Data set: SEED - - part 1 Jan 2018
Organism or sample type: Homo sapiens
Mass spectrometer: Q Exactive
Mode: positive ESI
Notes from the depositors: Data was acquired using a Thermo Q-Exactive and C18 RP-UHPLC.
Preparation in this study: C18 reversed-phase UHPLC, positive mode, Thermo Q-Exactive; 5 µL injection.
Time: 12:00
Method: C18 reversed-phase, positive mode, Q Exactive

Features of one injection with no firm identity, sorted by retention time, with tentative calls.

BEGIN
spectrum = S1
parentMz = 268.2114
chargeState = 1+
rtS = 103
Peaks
(59.050 65) [C3H7O+]
(87.044 5) [C4H7O2+]
(89.060 100) [C4H9O2+]
(103.039 13) [C4H7O3+]
(103.075 50) [C5H11O2+]
(107.070 4) [C4H11O3+]
(147.102 33) [C7H15O3+]
(165.113 29) [C7H17O4+]
(223.154 91) [C10H23O5+ (loss of C2H7N)]
(224.157 5)
END
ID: Best ion formula, uncertain: C12H30NO5+. The call may need more than this one scan. Estimated probability 0.66.

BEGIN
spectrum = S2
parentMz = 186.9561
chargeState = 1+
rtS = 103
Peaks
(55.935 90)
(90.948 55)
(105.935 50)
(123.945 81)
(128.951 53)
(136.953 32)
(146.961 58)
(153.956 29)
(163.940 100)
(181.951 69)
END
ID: Likely inorganic or metal-containing ion. Estimated probability 0.80.

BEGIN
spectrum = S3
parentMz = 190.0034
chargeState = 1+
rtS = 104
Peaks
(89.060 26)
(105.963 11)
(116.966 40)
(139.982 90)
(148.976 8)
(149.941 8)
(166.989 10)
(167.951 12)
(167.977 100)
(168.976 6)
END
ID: Likely inorganic or metal-containing ion. Estimated probability 0.80.

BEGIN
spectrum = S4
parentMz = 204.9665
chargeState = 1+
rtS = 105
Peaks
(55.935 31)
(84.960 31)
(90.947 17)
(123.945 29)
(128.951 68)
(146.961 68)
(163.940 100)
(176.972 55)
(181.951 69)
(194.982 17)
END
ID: Likely inorganic or metal-containing ion. Estimated probability 0.80.

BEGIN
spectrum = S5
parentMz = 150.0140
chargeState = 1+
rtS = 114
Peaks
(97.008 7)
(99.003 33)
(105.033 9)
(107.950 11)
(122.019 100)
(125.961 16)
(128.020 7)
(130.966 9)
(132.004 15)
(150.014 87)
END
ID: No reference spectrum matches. No formula scored well. Precursor loses H2O to 132.004, CO to 122.019.

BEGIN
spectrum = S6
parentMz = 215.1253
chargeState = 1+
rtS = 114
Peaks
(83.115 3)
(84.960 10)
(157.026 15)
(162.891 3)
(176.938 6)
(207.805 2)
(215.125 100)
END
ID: Ion formula C9H20NaO4+; adduct and structure open. This ion alone may not settle the call.

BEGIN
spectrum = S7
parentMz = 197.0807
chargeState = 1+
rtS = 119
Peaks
(73.029 24) [C3H5O2+]
(113.964 3)
(125.060 25) [C7H9O2+ (loss of C3H4O2)]
(126.955 4)
(144.966 4)
(151.039 100) [C8H7O3+ (loss of C2H6O)]
(152.042 3)
(174.985 12)
(179.071 34) [C10H11O3+ (loss of H2O)]
(197.080 4) [precursor]
END
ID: [M+H]+ of C10H12O4; best candidate, uncertain: beta-Hydroxypropiovanillone, COc1cc(C(=O)CCO)ccc1O. Estimated probability 0.55.
Possible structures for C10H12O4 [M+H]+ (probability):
- beta-Hydroxypropiovanillone, COc1cc(C(=O)CCO)ccc1O 55%
- 3-hydroxy-1-(3-hydroxy-4-methoxyphenyl)propan-1-one, COc1ccc(C(=O)CCO)cc1O 3%
- none of these 42%

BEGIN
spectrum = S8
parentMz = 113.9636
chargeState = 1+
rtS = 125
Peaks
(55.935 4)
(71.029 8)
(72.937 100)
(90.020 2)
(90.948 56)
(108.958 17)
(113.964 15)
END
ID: Likely iron adduct ion: FeC2H4NO+. Estimated probability 0.97.

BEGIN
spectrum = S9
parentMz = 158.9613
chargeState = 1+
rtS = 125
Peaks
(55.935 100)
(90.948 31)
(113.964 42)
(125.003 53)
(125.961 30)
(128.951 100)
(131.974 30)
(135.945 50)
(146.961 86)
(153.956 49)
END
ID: Likely inorganic or metal-containing ion. Estimated probability 0.80.

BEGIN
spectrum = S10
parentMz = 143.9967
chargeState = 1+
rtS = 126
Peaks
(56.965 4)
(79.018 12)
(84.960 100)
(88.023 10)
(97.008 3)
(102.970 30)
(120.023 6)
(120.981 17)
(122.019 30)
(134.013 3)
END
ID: Likely inorganic or metal-containing ion. Estimated probability 0.80.

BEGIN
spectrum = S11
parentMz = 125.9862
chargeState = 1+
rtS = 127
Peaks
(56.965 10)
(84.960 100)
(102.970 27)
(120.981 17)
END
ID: Likely calcium adduct ion: CaC3H4NO2+. Estimated probability 0.65.

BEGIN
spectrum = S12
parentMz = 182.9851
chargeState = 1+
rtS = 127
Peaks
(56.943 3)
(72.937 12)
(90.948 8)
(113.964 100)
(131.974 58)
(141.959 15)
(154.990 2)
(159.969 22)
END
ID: Likely inorganic or metal-containing ion. Estimated probability 0.80.

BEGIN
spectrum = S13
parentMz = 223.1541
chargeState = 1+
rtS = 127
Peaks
(59.050 100) [C3H7O+]
(73.065 56) [C4H9O+]
(89.060 66) [C4H9O2+]
(103.075 63) [C5H11O2+]
(117.091 35) [C6H13O2+]
(133.086 21) [C6H13O3+ (loss of C4H10O2)]
(155.975 20)
(156.982 7)
(177.957 10)
(200.972 12)
END
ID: C10H23O5+; most likely C10H22O5 as [M+H]+. No structure assigned. Estimated probability 1.00.
Possible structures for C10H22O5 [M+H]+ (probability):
- Tetraglyme, COCCOCCOCCOCCOC 30%
- 3,6,9,12-Tetraoxatetradecan-1-ol, CCOCCOCCOCCOCCO 3%
- none of these 67%

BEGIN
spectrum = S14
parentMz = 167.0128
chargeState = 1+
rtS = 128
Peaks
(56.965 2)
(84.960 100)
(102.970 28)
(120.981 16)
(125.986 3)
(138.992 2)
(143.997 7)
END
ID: Likely inorganic or metal-containing ion. Estimated probability 0.80.

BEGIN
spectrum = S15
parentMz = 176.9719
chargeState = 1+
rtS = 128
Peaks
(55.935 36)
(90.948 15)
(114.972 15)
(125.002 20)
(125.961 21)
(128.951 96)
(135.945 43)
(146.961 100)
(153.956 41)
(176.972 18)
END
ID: Likely inorganic or metal-containing ion. Estimated probability 0.80.

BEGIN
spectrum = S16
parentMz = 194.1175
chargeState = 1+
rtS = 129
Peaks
(58.066 14) [C3H8N+]
(59.050 4) [C3H7O+]
(89.060 1)
(107.049 4) [C7H7O+ (loss of C4H9NO)]
(135.044 49) [C8H7O2+ (loss of C3H9N)]
(142.978 1)
(149.059 1)
(170.973 2)
(176.972 2)
(194.118 100) [precursor]
END
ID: [M]+ of C11H16NO2; best candidate, uncertain: (4-carboxyphenyl)methyl-trimethylazanium, C[N+](C)(C)Cc1ccc(C(=O)O)cc1. Estimated probability 0.56.
Possible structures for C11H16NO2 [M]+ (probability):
- (4-carboxyphenyl)methyl-trimethylazanium, C[N+](C)(C)Cc1ccc(C(=O)O)cc1 56%
- (3-carboxyphenyl)methyl-trimethylazanium, C[N+](C)(C)Cc1cccc(C(=O)O)c1 6%
- none of these 38%

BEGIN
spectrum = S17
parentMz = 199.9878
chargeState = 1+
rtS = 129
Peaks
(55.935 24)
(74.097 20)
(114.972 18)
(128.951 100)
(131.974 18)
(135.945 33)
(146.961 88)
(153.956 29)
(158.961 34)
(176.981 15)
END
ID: Likely inorganic or metal-containing ion. Estimated probability 0.80.

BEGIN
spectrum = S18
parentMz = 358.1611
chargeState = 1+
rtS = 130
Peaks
(70.065 40) [C4H8N+]
(84.044 18) [C4H6NO+]
(86.097 100) [C5H12N+]
(88.039 6) [C3H6NO2+]
(89.060 10) [C4H9O2+]
(103.039 9) [C4H7O3+]
(132.102 53) [C6H14NO2+]
(155.081 6) [C7H11N2O2+]
(181.060 14) [C8H9N2O3+]
(199.071 5) [C8H11N2O4+]
END
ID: C15H24N3O7+; most likely C15H23N3O7 as [M+H]+. No structure assigned. Estimated probability 0.90.
Possible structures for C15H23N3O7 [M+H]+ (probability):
- CCC(C)C(NC(=O)C(CC(=O)O)NC(=O)C1CCC(=O)N1)C(=O)O (in silico) 14%
- none of these 86%

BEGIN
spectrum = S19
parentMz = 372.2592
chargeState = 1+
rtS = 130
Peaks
(70.065 34)
(84.045 4)
(89.060 100) [C4H9O2+]
(110.071 4)
(133.086 83) [C6H13O3+]
(177.113 28) [C8H17O4+]
(303.330 3)
(327.201 63) [C14H31O8+ (loss of C2H7N)]
(328.203 3)
(372.259 4) [precursor]
END
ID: Best ion formula, uncertain: C16H38NO8+. Estimated probability 0.87.

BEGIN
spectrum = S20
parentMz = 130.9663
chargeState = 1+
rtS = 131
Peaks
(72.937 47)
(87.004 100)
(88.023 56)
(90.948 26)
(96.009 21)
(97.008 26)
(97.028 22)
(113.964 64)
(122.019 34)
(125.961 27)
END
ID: Likely iron adduct ion: FeC2H5NO2+. Estimated probability 0.97.

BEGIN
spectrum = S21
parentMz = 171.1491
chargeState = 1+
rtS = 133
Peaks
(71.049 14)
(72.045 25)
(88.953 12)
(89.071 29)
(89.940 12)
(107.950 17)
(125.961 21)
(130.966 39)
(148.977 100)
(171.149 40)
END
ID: Best ion formula, uncertain: C9H19N2O+. Some main peaks are unassigned, so the spectrum may be mixed.

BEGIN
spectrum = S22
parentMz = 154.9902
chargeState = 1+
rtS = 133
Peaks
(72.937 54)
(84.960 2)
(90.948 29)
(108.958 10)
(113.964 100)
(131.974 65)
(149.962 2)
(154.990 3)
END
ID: Likely inorganic or metal-containing ion. Estimated probability 0.80.

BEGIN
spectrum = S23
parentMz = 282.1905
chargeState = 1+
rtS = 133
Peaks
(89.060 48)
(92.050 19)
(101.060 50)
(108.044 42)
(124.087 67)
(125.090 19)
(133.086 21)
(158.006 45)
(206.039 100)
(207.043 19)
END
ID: Best ion formula, uncertain: C12H28NO6+.

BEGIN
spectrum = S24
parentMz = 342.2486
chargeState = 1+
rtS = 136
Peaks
(89.060 93) [C4H9O2+]
(105.034 10) [C7H5O+]
(133.086 79) [C6H13O3+]
(147.102 10) [C7H15O3+]
(163.075 10) [C10H11O2+]
(177.112 15) [C8H17O4+]
(195.123 11) [C8H19O5+]
(297.190 51) [C13H29O7+ (loss of C2H7N)]
(301.072 100)
(302.075 15)
END
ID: C15H36NO7+; most likely C15H32O7 as [M+NH4]+. No structure assigned. A better scan would help confirm this. Estimated probability 0.73.
Possible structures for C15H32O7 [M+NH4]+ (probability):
- CC(C)OCCOCCOCCOCCOCCOCCO 10%
- CCCOCCOCCOCCOCCOCCOCCO 3%
- none of these 87%

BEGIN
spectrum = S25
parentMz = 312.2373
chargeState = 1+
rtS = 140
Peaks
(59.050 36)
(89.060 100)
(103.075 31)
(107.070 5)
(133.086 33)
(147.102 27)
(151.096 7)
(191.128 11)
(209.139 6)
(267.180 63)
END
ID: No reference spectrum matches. No formula scored well. Precursor loses C2H7N to 267.180. Small ions: 151.096 C6H15O4+, 107.070 C4H11O3+, 103.075 C5H11O2+, 89.060 C4H9O2+, 59.050 C3H7O+.

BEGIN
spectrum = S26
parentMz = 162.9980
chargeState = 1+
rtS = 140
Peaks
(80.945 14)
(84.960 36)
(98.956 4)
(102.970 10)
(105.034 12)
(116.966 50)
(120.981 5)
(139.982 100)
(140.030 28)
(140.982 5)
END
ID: Likely inorganic or metal-containing ion. A better scan would help confirm this. Estimated probability 0.78.

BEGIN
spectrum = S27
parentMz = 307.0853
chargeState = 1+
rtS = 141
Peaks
(65.039 4) [C5H5+]
(120.044 8) [C7H6NO+]
(123.079 11) [C6H9N3+•]
(124.087 35) [C6H10N3+]
(136.039 10) [C7H6NO2+]
(148.051 9) [C7H6N3O+]
(184.006 24) [C7H6NO3S+]
(204.044 39) [C6H10N3O3S+]
(241.108 14) [C13H13N4O+ (loss of H2O2S)]
(307.085 100) [precursor]
END
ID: Likely Cc1cc(C)nc(NS(=O)(=O)c2ccc(NC=O)cc2)n1 (C13H14N4O3S, [M+H]+). Estimated probability 0.73.
Possible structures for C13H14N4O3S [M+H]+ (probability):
- Cc1cc(C)nc(NS(=O)(=O)c2ccc(NC=O)cc2)n1 73%
- none of these 27%

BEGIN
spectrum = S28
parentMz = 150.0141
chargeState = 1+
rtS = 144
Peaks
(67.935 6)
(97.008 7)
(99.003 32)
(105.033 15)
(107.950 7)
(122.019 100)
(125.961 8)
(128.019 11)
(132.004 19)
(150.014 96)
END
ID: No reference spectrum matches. No formula scored well. Precursor loses H2O to 132.004, CO to 122.019.

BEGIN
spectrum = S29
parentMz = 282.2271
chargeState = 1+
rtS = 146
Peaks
(59.050 100) [C3H7O+]
(87.044 5) [C4H7O2+]
(89.060 5) [C4H9O2+]
(103.039 8) [C4H7O3+]
(103.075 61) [C5H11O2+]
(117.091 18) [C6H13O2+]
(161.117 15)
(237.170 65) [C11H25O5+ (loss of C2H7N)]
(238.174 6)
(247.142 4)
END
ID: Best ion formula, uncertain: C13H32NO5+. Estimated probability 0.70.

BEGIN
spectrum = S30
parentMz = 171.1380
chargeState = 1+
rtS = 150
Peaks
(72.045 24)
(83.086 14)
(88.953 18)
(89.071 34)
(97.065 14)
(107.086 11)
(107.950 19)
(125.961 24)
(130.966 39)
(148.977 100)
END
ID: Ion formula C10H19O2+; adduct and structure open. Some main peaks are unassigned, so the spectrum may be mixed.

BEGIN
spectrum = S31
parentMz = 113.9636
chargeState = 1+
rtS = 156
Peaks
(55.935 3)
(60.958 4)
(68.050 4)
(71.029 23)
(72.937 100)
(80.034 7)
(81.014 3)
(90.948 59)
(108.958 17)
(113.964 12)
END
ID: Likely iron adduct ion: FeC2H4NO+. Estimated probability 0.97.

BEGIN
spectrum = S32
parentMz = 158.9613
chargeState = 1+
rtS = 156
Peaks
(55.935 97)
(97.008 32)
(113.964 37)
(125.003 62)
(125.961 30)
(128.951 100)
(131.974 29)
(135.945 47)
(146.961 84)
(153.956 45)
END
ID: Likely inorganic or metal-containing ion. Estimated probability 0.80.

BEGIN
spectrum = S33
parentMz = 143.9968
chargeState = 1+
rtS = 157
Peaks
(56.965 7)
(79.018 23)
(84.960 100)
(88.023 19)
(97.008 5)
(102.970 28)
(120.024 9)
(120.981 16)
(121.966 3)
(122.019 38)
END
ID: Likely inorganic or metal-containing ion. A better scan would help confirm this. Estimated probability 0.78.

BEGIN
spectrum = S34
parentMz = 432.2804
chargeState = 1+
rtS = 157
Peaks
(70.065 3)
(87.044 5) [C4H7O2+]
(89.060 100) [C4H9O2+]
(107.070 4)
(133.086 70) [C6H13O3+]
(177.112 20) [C8H17O4+]
(221.138 3)
(415.254 14) [C18H39O10+ (loss of NH3)]
END
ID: Likely Nonaethylene glycol, OCCOCCOCCOCCOCCOCCOCCOCCOCCO (C18H38O10, [M+NH4]+). Likely class: Organooxygen compounds. Estimated probability 0.88.
Possible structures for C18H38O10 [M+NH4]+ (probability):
- Nonaethylene glycol, OCCOCCOCCOCCOCCOCCOCCOCCOCCO 88%
- none of these 12%
